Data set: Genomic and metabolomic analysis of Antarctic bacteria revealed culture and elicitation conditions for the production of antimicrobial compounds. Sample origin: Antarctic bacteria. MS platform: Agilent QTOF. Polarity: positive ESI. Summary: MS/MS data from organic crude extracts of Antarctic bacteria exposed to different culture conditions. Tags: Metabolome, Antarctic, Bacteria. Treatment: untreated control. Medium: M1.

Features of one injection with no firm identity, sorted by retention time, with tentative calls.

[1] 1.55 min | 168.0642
**major** 126.053 [C6H8NO2+],122.058 [C7H8NO+]
**moderate** 150.056 [C8H8NO2+],168.065 [C8H10NO3+ (precursor)],53.036,81.032 [C5H5O+],115.052,81.070 [C6H9+],89.070,72.043 [C3H6NO+],83.011,94.062,55.934,70.064 [C4H8N+],83.083,151.056
**minor** 121.048,116.053,82.034,127.061,67.053 [C5H7+],124.034
Likely formula C8H9NO3 ([M+H]+, ion C8H10NO3+). A better scan would help confirm this. Confidence 0.76.

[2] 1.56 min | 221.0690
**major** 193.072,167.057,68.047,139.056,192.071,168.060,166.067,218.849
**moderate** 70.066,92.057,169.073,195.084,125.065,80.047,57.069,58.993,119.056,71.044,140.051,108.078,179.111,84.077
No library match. Formula: undetermined. Fragments with one fitting formula: 70.066 C4H8N+, 57.069 C4H9+. Commonly read as 70.066 (proline immonium), though other structures fit.

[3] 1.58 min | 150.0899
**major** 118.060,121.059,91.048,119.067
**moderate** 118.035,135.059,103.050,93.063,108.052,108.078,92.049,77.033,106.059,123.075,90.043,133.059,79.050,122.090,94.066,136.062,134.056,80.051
Ion formula probably C9H12NO+. Some main peaks are unassigned, so the spectrum may be mixed.

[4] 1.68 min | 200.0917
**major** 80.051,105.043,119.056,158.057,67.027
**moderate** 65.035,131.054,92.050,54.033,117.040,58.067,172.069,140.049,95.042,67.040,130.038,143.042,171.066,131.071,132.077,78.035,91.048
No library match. Formula: undetermined. Losses from the precursor: C6H10O4 to 54.033. Fragments with one fitting formula: 92.050 C6H6N+, 54.033 C3H4N+.

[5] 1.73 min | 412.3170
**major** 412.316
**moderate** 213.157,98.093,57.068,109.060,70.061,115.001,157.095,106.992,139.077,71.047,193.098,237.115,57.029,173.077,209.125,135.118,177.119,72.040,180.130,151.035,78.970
Ion formula probably C27H42NO2+. A better scan would help confirm this. Some main peaks are unassigned, so the spectrum may be mixed.

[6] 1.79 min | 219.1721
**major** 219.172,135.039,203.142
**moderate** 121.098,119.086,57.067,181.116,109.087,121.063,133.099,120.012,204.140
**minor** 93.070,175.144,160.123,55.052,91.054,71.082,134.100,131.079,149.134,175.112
Ion formula probably C15H23O+. Some main peaks are unassigned, so the spectrum may be mixed.

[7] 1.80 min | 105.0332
**major** 77.037 [C6H5+]
**moderate** 105.032 [C7H5O+ (precursor)],79.054,78.040
**minor** 51.022 [C4H3+],103.051,92.047,80.044,66.030,100.931,78.964,53.038,80.059,67.931,61.008,74.012,50.992
Ion formula probably C7H5O+. A better scan would help confirm this. Confidence 0.78.

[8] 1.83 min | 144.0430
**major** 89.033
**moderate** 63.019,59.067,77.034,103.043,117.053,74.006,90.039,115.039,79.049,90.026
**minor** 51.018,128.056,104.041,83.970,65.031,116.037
Ion formula probably C9H6NO+. A better scan would help confirm this. Some main peaks are unassigned, so the spectrum may be mixed.

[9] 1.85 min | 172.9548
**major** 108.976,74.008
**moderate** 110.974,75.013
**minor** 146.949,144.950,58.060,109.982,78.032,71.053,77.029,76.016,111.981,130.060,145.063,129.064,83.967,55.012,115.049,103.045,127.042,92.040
Ion formula probably C7H3Cl2O+. A better scan would help confirm this. Some main peaks are unassigned, so the spectrum may be mixed.

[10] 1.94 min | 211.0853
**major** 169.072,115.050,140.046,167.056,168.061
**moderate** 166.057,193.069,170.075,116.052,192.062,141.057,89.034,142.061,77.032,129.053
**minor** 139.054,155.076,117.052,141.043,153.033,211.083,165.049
Composition C13H11N2O+; not identified further. A better scan would help confirm this. Some main peaks are unassigned, so the spectrum may be mixed.

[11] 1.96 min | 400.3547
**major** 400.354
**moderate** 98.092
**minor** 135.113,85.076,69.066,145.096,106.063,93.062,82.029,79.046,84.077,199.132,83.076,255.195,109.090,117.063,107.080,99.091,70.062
Composition C27H46NO+; not identified further. A better scan would help confirm this.

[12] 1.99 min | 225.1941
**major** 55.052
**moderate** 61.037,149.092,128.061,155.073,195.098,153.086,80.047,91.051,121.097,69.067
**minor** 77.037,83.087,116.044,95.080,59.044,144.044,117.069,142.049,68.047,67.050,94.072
Ion formula probably C13H25N2O+. Some main peaks are unassigned, so the spectrum may be mixed.

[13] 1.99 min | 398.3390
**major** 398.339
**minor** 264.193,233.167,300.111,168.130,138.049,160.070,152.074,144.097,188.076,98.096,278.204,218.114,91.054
Composition C27H44NO+; not identified further. A better scan would help confirm this.

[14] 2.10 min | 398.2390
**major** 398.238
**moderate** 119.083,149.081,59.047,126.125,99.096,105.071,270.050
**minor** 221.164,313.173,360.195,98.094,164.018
[M+Na]+ of C21H33N3O3; a weak lead is CC(C)(C)C(=O)Nc1cc(NC(=O)C(C)(C)C)cc(NC(=O)C(C)(C)C)c1 or something close to it. Class: Benzene and substituted derivatives. Another ion of the same compound would help confirm this. Confidence 0.50.

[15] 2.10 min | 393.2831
**major** 57.069 [C4H9+],376.261 [C21H34N3O3+]
**moderate** 302.184,70.065 [C4H8N+],209.129 [C11H17N2O2+],81.032,160.037,119.085 [C9H11+],292.210,55.054 [C4H7+],157.100 [C12H13+],219.126,293.201 [C20H25N2+],294.216 [C16H28N3O2+],275.166 [C17H23O3+],131.080 [C5H11N2O2+],208.143 [C11H18N3O+],293.175,303.182,232.099
**minor** 237.099 [C10H13N4O3+],218.129 [C12H16N3O+]
Ion formula probably C21H37N4O3+. Another ion of the same compound would help confirm this. Confidence 0.54.

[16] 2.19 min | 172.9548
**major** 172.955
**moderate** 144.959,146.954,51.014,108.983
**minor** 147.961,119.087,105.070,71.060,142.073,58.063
Reads as inorganic or metal-containing ion. Confidence 0.80.

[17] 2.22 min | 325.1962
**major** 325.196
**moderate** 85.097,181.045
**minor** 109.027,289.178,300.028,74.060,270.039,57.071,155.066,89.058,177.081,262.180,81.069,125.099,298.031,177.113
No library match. Formula: undetermined. Fragments with one fitting formula: 89.058 C4H9O2+, 74.060 C3H8NO+, 57.071 C4H9+. Commonly read as 89.058 (polyethylene glycol unit), though other structures fit.

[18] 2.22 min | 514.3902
**major** 514.393 [C25H56NO9+ (precursor)]
**moderate** 497.370 [C25H53O9+],89.060 [C4H9O2+],498.372
**minor** 371.229 [C16H35O9+],133.087 [C6H13O3+],85.098,177.115,215.197,221.131 [C17H17+],259.221,500.360,266.160 [C11H24NO6+],499.357,127.147 [C9H19+],260.221 [C14H30NO3+],97.098,117.090 [C6H13O2+],372.231,425.178,329.308,281.840
Ion formula probably C25H56NO9+. A better scan would help confirm this. Confidence 0.73.

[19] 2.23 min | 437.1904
**major** 437.189 [C24H30NaO6+ (precursor)],280.142
**moderate** 87.044 [C4H7O2+],308.136,57.068 [C4H9+],281.143,393.272,412.057
**minor** 355.289,255.096,83.080,97.103,168.103,424.338,145.086 [C7H13O3+],421.308,216.115,203.121,273.104,285.200,420.279,177.105
Ion formula probably C24H30NaO6+. Another ion of the same compound would help confirm this. Confidence 0.77.

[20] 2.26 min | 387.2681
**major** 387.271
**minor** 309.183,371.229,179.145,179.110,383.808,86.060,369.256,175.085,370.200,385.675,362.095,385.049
Composition C19H40NaO6+; not identified further. Another ion of the same compound would help confirm this.

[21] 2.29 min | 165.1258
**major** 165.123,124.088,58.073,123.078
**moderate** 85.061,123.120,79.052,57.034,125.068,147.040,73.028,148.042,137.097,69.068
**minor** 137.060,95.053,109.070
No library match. Formula: undetermined. Losses from the precursor: C3H6 to 123.078. Fragments with one fitting formula: 57.034 C3H5O+.

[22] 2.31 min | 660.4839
**major** 89.060 [C4H9O2+]
**moderate** 71.086 [C5H11+],85.102 [C6H13+],133.085 [C6H13O3+],57.069 [C4H9+],87.044 [C4H7O2+]
**minor** 177.113 [C8H17O4+],90.064,83.087,323.151,73.068,237.103,99.115,136.103,495.254,270.051,107.082,217.086,349.209,371.158,151.096,185.189
[M+NH4]+ of C32H66O12; a weak lead is CCCCCCCCCCOCCOCCOCCOCCOCCOCCOCCOCCOCCOCCOCCO or something close to it. Class: Organooxygen compounds. Confidence 0.59.
Chance of each structure for C32H66O12 [M+NH4]+: CCCCCCCCCCOCCOCCOCCOCCOCCOCCOCCOCCOCCOCCOCCO (59%); something else (41%)
